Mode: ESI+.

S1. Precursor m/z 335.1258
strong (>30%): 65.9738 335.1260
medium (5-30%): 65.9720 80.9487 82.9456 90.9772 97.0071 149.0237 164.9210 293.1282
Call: The ion is C19H20NaO4+. This ion alone may not settle the call. Observed at 8.4 min. Collision energy 27.5.

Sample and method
Mass spectrometer: Thermo Q Exactive Orbitrap
Study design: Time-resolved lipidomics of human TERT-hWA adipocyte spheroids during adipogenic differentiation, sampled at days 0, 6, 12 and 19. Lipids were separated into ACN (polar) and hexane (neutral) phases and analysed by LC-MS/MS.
Sample: method: ACN phase; reversed phase C18; positive mode; run type: blank
Project: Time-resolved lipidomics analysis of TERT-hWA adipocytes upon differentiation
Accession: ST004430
